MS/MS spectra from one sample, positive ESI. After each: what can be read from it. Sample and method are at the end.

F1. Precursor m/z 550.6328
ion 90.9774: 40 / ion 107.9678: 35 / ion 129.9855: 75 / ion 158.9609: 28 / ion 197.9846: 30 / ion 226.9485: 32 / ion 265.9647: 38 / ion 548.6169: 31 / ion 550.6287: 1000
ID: Reads as inorganic or metal-containing ion. Observed at 11.6 min.

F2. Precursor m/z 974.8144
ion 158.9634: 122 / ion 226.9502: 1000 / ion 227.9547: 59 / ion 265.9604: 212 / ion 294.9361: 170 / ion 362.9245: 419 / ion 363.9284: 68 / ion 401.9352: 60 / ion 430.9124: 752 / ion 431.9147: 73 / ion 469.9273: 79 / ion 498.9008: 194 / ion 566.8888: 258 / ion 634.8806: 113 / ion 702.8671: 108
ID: Probably not a sample metabolite as such: salt cluster ion, C14H14O28Na15+. Observed at 11.9 min.

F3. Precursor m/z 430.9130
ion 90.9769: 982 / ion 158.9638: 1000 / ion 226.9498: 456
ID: Reads as inorganic or metal-containing ion. Observed at 11.4 min.

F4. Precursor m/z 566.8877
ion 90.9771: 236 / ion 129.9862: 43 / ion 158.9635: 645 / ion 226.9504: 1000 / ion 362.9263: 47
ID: Reads as inorganic or metal-containing ion. Observed at 11.7 min.

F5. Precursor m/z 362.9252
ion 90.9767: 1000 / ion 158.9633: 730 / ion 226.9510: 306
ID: Probably not a sample metabolite as such: salt cluster ion, C5H5O10Na6+. Observed at 11.8 min.

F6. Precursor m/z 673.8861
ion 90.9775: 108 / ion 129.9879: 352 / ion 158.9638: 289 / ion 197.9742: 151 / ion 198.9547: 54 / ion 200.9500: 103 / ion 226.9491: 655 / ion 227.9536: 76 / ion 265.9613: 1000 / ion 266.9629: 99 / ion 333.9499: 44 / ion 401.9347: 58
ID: Reads as inorganic or metal-containing ion. Observed at 11.6 min.

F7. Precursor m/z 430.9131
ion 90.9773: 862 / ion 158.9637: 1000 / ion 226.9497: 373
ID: Reads as inorganic or metal-containing ion. Observed at 12.0 min.

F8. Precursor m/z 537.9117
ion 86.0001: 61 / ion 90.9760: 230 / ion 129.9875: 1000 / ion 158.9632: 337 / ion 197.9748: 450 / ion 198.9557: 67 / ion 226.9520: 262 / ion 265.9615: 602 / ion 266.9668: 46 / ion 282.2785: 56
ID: Reads as inorganic or metal-containing ion. Observed at 11.9 min.

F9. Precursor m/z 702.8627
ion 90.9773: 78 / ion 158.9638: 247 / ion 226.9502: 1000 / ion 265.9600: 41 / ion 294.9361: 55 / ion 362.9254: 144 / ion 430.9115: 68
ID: Probably not a sample metabolite as such: salt cluster ion, C7H14O21P2Na9+. A better scan would help confirm this. Observed at 11.6 min.

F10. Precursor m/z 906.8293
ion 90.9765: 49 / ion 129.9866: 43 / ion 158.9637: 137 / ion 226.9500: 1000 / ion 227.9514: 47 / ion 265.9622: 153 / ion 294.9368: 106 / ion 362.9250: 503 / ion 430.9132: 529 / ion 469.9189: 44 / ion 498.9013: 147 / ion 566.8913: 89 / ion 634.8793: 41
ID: Probably not a sample metabolite as such: salt cluster ion, C13H13O26Na14+. Observed at 11.9 min.

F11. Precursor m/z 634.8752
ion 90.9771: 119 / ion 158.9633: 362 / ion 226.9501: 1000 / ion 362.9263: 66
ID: Reads as inorganic or metal-containing ion. Observed at 11.7 min.

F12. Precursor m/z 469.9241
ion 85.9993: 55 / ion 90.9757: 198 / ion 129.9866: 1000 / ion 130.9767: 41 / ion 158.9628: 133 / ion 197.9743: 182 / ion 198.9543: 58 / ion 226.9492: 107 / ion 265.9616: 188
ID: Reads as inorganic or metal-containing ion. Observed at 11.9 min.

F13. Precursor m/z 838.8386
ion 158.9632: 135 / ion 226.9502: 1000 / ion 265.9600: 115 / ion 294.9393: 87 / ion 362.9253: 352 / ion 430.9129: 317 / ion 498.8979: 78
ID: Probably not a sample metabolite as such: salt cluster ion, C12H8O20F6Na11+. Observed at 11.7 min.

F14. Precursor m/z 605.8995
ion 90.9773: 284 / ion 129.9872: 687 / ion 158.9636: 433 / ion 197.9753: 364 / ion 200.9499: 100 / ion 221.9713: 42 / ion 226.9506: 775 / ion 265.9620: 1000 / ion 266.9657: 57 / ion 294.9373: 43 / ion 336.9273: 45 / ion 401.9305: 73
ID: Reads as inorganic or metal-containing ion. Observed at 11.8 min.

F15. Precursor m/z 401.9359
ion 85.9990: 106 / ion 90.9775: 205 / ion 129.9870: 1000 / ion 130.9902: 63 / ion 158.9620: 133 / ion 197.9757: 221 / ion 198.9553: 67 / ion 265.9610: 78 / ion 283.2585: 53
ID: Reads as inorganic or metal-containing ion. Observed at 11.6 min.

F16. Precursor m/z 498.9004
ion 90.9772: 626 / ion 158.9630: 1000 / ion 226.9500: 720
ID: Probably not a sample metabolite as such: salt cluster ion, C7H3O10F6Na6+. Observed at 11.8 min.

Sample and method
Mass spectrometer: impact
Sample: a blank or control run
Study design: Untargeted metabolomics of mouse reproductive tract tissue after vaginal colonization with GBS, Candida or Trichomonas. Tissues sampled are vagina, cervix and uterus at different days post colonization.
Method: C18 RP-UHPLC positive maXis Impact
